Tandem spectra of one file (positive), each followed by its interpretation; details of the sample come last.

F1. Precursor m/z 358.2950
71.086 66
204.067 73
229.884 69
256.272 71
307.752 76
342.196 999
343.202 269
Tentative composition C20H40NO4+. Eluted at 11.8 min.

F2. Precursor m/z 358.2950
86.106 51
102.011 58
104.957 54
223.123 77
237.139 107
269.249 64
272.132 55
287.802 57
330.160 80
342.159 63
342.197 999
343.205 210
Tentative composition C20H40NO4+. A better scan would help confirm this. Eluted at 12.0 min.

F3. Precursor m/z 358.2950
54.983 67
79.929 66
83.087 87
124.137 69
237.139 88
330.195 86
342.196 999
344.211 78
Tentative composition C20H40NO4+. A better scan would help confirm this. Eluted at 12.0 min.

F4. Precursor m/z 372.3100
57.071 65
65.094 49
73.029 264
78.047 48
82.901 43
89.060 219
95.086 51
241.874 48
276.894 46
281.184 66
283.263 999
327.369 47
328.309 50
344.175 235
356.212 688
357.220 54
By mass alone: 95.086 C7H11+, 89.060 C4H9O2+, 73.029 C3H5O2+, 57.071 C4H9+. Formula: undetermined. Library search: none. Eluted at 11.9 min.

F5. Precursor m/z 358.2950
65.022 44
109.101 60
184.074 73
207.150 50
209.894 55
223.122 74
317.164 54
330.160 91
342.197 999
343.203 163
Tentative composition C20H40NO4+. A better scan would help confirm this. Eluted at 12.0 min.

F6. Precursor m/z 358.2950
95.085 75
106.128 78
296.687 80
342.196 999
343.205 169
Tentative composition C20H40NO4+. A better scan would help confirm this. Eluted at 11.8 min.

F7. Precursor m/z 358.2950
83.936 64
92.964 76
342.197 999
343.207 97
Tentative composition C20H40NO4+. A better scan would help confirm this. Eluted at 11.9 min.

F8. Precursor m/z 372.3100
57.071 130 C4H9+
67.055 69 C5H7+
69.071 102 C5H9+
71.086 79 C5H11+
72.878 59
73.029 407 C3H5O2+
81.070 76 C6H9+
85.102 54 C6H13+
89.060 252
91.966 67
95.086 79 C7H11+
133.086 66
178.889 60
245.227 71 C18H29+ (loss of C3H13NO4)
274.744 74
283.263 999 C18H35O2+ (loss of C3H7NO2)
327.200 76
344.176 423
356.177 60
356.214 699
357.222 87
Tentative composition C21H42NO4+. A better scan would help confirm this. (p = 0.69). Eluted at 11.9 min.

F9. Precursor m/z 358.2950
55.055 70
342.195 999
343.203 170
Tentative composition C20H40NO4+. A better scan would help confirm this. Eluted at 11.9 min.

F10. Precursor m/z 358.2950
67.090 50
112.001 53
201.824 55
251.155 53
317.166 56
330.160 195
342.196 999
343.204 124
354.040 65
Tentative composition C20H40NO4+. A better scan would help confirm this. Eluted at 12.0 min.

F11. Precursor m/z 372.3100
55.983 64
57.071 284 C4H9+
65.070 77
71.086 87 C5H11+
73.029 468 C3H5O2+
89.060 139
95.005 84
133.086 102
146.148 70
147.116 79 C11H15+
154.070 65
283.263 999 C18H35O2+ (loss of C3H7NO2)
327.202 144
344.175 381
356.211 622
Tentative composition C21H42NO4+. This spectrum alone may not be enough to confirm it. (p = 0.61). Eluted at 11.9 min.

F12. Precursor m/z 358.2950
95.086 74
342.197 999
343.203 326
Tentative composition C20H40NO4+. A better scan would help confirm this. Eluted at 11.9 min.

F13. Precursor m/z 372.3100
51.004 54
57.071 133 C4H9+
71.086 53 C5H11+
73.029 307 C3H5O2+
89.060 242
95.087 49 C7H11+
152.987 50
265.195 55
283.263 999 C18H35O2+ (loss of C3H7NO2)
344.177 245
356.213 445
Tentative composition C21H42NO4+. This spectrum alone may not be enough to confirm it. (p = 0.70). Eluted at 11.9 min.

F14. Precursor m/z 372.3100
57.071 89 C4H9+
71.086 68 C5H11+
73.029 199 C3H5O2+
85.102 67 C6H13+
89.060 129
90.978 53
95.086 92 C7H11+
109.102 59 C8H13+
133.086 100
283.263 999 C18H35O2+ (loss of C3H7NO2)
288.742 51
315.250 51
344.176 289
356.212 440
Tentative composition C21H42NO4+. This spectrum alone may not be enough to confirm it. (p = 0.69). Eluted at 11.8 min.

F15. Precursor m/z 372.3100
55.055 64 C4H7+
57.071 58 C4H9+
73.029 373 C3H5O2+
89.060 92
283.263 999 C18H35O2+ (loss of C3H7NO2)
344.176 421
356.213 484
Tentative composition C21H42NO4+. A better scan would help confirm this. (p = 0.75). Eluted at 12.0 min.

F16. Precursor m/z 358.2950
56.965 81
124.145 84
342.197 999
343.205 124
Tentative composition C20H40NO4+. A better scan would help confirm this. Eluted at 11.9 min.

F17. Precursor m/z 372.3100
57.071 63 C4H9+
73.029 224 C3H5O2+
81.070 38
89.060 147
133.086 150
271.084 38
283.263 999 C18H35O2+ (loss of C3H7NO2)
283.935 51
327.201 78
344.175 540
356.174 88
356.213 418
Tentative composition C21H42NO4+. A better scan would help confirm this. (p = 0.77). Eluted at 12.0 min.

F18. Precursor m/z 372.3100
57.071 98 C4H9+
58.028 55 C2H4NO+
73.029 331 C3H5O2+
89.060 284
133.086 62
283.263 999 C18H35O2+ (loss of C3H7NO2)
294.859 67
344.176 429
356.174 62
356.213 467
Tentative composition C21H42NO4+. A better scan would help confirm this. (p = 0.76). Eluted at 12.0 min.

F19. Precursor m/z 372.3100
57.071 214 C4H9+
67.055 50 C5H7+
67.885 45
71.086 47 C5H11+
73.029 272 C3H5O2+
89.060 94
95.086 56 C7H11+
133.086 79
277.929 44
283.263 999 C18H35O2+ (loss of C3H7NO2)
327.200 196
344.176 390
356.214 408
Tentative composition C21H42NO4+. A better scan would help confirm this. (p = 0.74). Eluted at 12.0 min.

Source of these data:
Source: Papio
Instrument: Q Exactive
Study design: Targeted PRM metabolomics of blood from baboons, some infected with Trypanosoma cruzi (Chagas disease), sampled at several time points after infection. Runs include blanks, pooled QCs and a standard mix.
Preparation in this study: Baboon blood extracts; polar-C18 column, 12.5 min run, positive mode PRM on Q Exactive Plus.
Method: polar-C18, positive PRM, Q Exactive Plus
Material: blood
Title: Massive UTEP BB Pos PRM 04192019
